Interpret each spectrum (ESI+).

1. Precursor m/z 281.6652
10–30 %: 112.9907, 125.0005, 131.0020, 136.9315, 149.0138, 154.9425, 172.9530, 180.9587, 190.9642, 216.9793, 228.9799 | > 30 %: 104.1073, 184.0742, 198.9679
No annotation. Retention time: 7.0 min.

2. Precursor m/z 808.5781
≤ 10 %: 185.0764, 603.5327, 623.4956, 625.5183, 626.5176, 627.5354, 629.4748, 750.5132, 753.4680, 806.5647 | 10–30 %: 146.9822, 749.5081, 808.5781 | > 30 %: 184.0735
Probably PC 38:6, C46H80NO8P, as [M+H]+. The selected precursor is its M+2 isotope peak. Confidence 0.73. Retention time: 8.5 min.

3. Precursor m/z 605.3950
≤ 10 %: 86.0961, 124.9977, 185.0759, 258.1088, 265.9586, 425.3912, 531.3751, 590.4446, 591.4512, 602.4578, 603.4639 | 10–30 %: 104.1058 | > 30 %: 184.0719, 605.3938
Best ion formula, uncertain: C30H58N2O8P+. This scan alone may not settle the call. Retention time: 9.3 min.

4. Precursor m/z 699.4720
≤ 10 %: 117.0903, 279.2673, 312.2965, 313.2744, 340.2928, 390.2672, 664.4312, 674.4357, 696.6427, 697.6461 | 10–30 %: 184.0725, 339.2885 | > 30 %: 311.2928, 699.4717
Best ion formula, uncertain: C37H68N2O8P+. This scan alone may not settle the call. Retention time: 8.9 min.

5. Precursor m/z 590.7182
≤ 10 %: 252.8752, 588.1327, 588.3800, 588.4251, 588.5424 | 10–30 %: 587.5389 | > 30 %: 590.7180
Reads as inorganic or metal-containing ion. Confidence 0.80. Retention time: 9.3 min.

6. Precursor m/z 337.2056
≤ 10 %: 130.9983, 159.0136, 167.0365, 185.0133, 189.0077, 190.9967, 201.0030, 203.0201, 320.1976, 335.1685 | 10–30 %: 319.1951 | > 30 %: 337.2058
Best ion formula, uncertain: C19H30ClN2O+. This scan alone may not settle the call. Retention time: 8.0 min.

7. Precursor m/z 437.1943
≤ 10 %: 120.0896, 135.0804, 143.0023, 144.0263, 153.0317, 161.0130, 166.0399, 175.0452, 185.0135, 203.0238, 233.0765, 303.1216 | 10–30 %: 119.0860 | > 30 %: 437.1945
[M+Na]+ of C24H30O6; a weak lead is Dimethyldibenzylidene sorbitol, Cc1ccc(C2OC3COC(c4ccc(C)c(C)c4)OC3C(C(O)CO)O2)cc1C or something close to it. Confidence 0.55. Retention time: 5.7 min.
Ranked candidates for C24H30O6 [M+Na]+: Dimethyldibenzylidene sorbitol, Cc1ccc(C2OC3COC(c4ccc(C)c(C)c4)OC3C(C(O)CO)O2)cc1C, p=0.19 | Cc1ccc(C2OCC(C3OC(c4ccc(C)c(C)c4)OC3C(O)CO)O2)cc1C, p=0.06 | Cc1ccc(C2OC3COC(c4ccc(C)cc4C)OC3C(C(O)CO)O2)c(C)c1, p=0.05 | Cc1cc(C)cc(C2OC3COC(c4cc(C)cc(C)c4)OC3C(C(O)CO)O2)c1, p=0.05 | CCc1ccc(C2OC3COC(c4ccc(CC)cc4)OC3C(C(O)CO)O2)cc1, p=0.05 | other, p=0.60
Annotated peaks: 119.0860: C9H11+ | 135.0804: C9H11O+ | 153.0317: C9H6NaO+ | 166.0399: C10H7NaO+• | 303.1216: C15H20NaO5+ | 437.1945: precursor

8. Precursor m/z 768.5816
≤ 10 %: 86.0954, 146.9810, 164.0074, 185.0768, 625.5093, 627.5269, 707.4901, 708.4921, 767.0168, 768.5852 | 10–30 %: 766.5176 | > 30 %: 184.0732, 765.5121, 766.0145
Best ion formula, uncertain: C44H81NO7P+. The selected precursor is its M+2 isotope peak. Confidence 0.58. Retention time: 8.8 min.

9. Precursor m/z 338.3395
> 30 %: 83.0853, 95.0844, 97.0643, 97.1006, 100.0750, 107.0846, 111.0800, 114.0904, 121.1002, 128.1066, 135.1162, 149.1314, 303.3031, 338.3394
Losses from the precursor: H2O + NH3 to 303.3031. By mass alone: 97.1006 C7H13+, 83.0853 C6H11+. Retention time: 9.1 min.

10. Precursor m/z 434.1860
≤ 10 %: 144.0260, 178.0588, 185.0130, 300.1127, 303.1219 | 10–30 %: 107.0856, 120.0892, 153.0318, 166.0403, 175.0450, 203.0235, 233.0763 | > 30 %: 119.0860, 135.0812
By mass alone: 135.0812 C9H11O+, 119.0860 C9H11+, 107.0856 C8H11+. Retention time: 5.7 min.

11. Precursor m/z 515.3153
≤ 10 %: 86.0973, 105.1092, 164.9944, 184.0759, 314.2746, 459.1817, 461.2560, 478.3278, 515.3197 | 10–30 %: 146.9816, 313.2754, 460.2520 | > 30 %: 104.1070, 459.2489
By mass alone: 104.1070 C5H14NO+, 86.0973 C5H12N+. Retention time: 6.4 min.

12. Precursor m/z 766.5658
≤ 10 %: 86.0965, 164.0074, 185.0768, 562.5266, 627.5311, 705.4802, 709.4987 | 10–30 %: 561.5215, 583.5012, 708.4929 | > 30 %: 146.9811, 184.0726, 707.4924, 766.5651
Best ion formula, uncertain: C40H81NO10P+. This scan alone may not settle the call. Confidence 0.73. Retention time: 8.9 min.
Annotated peaks: 86.0965: C5H12N+ | 146.9811: C3HNO6+• | 184.0726: C9H12O4+• | 707.4924: C37H72O10P+ | 766.5651: precursor

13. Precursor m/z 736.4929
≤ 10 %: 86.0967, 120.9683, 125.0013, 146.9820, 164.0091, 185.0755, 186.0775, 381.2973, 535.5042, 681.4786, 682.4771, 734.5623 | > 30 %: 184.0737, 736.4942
Ion formula C41H71NO8P+; adduct and structure open. This scan alone may not settle the call. Confidence 0.93. Retention time: 8.6 min.
Annotated peaks: 184.0737: C5H15NO4P+ | 736.4942: precursor

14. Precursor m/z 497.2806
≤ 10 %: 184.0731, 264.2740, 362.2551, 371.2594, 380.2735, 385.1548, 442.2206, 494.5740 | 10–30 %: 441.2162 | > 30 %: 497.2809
Tentatively Cc1c(C)c(S(=O)(=O)NC(N)=NCCCC(N)C(=O)OC(C)(C)C)c(C)c2c1OC(C)(C)CC2 (C24H40N4O5S, [M+H]+). This scan alone may not settle the call. Confidence 0.53. Retention time: 7.8 min.
Ranked candidates for C24H40N4O5S [M+H]+: Cc1c(C)c(S(=O)(=O)NC(N)=NCCCC(N)C(=O)OC(C)(C)C)c(C)c2c1OC(C)(C)CC2, p=0.53 | other, p=0.47
Annotated peaks: 184.0731: C7H10N3O3+ | 380.2735: C21H38N3OS+ | 385.1548: C16H25N4O5S+ | 441.2162: C20H33N4O5S+ | 497.2809: precursor

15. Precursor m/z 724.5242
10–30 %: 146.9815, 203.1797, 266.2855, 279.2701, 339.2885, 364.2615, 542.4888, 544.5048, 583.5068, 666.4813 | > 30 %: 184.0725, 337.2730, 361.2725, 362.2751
Best ion formula, uncertain: C41H75NO7P+. This scan alone may not settle the call. Retention time: 8.7 min.

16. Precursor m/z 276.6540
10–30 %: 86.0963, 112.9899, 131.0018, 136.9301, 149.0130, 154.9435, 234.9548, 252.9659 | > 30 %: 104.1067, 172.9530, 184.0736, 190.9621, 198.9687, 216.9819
Unknown. Retention time: 6.4 min.

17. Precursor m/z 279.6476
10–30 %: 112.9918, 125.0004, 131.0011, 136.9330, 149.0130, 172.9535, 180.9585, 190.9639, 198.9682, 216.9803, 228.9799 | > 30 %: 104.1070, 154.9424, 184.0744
Unassigned. Retention time: 6.2 min.

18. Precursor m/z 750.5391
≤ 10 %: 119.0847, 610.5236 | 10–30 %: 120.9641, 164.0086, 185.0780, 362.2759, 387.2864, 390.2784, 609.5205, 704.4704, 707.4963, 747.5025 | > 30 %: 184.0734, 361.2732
Best ion formula, uncertain: C41H78NNaO7P+. This ion alone may not settle the call. Confidence 0.83. Retention time: 8.8 min.
Annotated peaks: 164.0086: C2H8NNaO4P+ | 387.2864: C23H40NaO3+ | 609.5205: C39H70NaO3+

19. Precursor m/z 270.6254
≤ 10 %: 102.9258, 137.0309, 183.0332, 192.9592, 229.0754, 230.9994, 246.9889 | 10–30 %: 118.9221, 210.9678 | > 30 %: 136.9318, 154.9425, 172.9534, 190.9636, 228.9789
Reads as inorganic or metal-containing ion. Confidence 0.80. Retention time: 6.2 min.

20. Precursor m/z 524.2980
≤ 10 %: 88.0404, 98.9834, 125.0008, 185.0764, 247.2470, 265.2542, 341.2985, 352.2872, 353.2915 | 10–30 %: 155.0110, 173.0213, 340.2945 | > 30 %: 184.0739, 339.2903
Tentatively the lipid LPS 18:1 (C24H46NO9P, [M+H]+). Confidence 0.65. Retention time: 6.5 min.
Annotated peaks: 88.0404: C3H6NO2+ | 155.0110: C3H8O5P+ | 173.0213: C3H10O6P+ | 184.0739: C5H15NO4P+ | 265.2542: C18H33O+ | 339.2903: C21H39O3+ | 352.2872: C21H38NO3+

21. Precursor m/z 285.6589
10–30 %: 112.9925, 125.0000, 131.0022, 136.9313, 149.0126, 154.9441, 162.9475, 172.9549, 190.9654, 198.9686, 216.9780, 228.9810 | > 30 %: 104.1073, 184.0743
Reads as inorganic or metal-containing ion. This scan alone may not settle the call. Confidence 0.76. Retention time: 6.4 min.

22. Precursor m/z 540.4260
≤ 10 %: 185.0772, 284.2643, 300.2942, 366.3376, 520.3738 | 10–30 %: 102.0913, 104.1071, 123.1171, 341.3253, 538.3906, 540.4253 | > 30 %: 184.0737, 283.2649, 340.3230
By mass alone: 123.1171 C9H15+, 104.1071 C5H14NO+. Retention time: 7.3 min.

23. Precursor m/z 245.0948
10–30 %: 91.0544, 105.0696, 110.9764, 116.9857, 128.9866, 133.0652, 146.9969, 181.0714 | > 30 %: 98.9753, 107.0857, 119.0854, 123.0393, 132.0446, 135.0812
By mass alone: 135.0812 C9H11O+, 119.0854 C9H11+, 107.0857 C8H11+, 105.0696 C8H9+, 91.0544 C7H7+. Retention time: 5.7 min.

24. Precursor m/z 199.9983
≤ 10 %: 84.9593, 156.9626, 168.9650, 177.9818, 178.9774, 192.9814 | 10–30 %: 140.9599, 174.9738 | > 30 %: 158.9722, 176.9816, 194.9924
Reads as inorganic or metal-containing ion. Confidence 0.80. Retention time: 6.0 min.

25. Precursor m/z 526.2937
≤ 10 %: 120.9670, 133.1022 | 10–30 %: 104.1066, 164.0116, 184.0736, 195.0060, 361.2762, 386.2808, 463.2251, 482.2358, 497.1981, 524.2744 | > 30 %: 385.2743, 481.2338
Ion formula C27H45NO7P+; adduct and structure open. This scan alone may not settle the call. Confidence 0.98. Retention time: 6.2 min.
Annotated peaks: 104.1066: C5H14NO+ | 133.1022: C10H13+ | 164.0116: C4H7NO4P+ | 184.0736: C5H15NO4P+ | 195.0060: C5H8O6P+ | 361.2762: C23H37O3+ | 385.2743: C25H37O3+ | 386.2808: C25H38O3+• | 463.2251: C25H36O6P+ | 481.2338: C25H38O7P+

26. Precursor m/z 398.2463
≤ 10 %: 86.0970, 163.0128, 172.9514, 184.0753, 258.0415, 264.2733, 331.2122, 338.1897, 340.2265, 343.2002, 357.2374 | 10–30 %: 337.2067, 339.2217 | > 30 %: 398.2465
Ion formula C26H33NNaO+; adduct and structure open. This ion alone may not settle the call. Retention time: 7.5 min.

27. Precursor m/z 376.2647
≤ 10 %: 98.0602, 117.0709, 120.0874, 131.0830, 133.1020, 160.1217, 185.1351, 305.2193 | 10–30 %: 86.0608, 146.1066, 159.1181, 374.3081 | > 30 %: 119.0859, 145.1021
Ion C26H34NO+, likely [M+H]+ of C26H33NO; structure open. Confidence 0.86. Retention time: 7.6 min.
Annotated peaks: 86.0608: C4H8NO+ | 98.0602: C5H8NO+ | 117.0709: C9H9+ | 119.0859: C9H11+ | 133.1020: C10H13+ | 145.1021: C11H13+ | 159.1181: C12H15+

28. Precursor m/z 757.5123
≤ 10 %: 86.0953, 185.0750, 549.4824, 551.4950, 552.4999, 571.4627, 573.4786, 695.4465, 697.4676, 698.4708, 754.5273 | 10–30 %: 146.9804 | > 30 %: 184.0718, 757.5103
Best ion formula, uncertain: C40H74N2O9P+. This scan alone may not settle the call. Retention time: 9.4 min.

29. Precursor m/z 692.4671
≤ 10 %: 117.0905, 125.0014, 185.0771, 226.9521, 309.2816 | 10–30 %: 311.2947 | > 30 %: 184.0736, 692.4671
Best ion formula, uncertain: C39H67NO7P+. Likely class: Glycerophospholipids. This scan alone may not settle the call. Confidence 0.86. Retention time: 8.7 min.
Annotated peaks: 184.0736: C5H15NO4P+ | 309.2816: C20H37O2+ | 311.2947: C20H39O2+ | 692.4671: precursor

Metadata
Sample origin: Mus musculus
Instrument: impact
Study design: Untargeted metabolomics of mouse reproductive tract tissue after vaginal colonization with GBS, Candida or Trichomonas. Tissues sampled are vagina, cervix and uterus at different days post colonization.
Preparation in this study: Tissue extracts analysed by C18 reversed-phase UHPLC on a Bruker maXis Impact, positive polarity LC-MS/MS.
Treatment: Trichomonas colonization
Method: C18 RP-UHPLC positive maXis Impact
Material: vagina
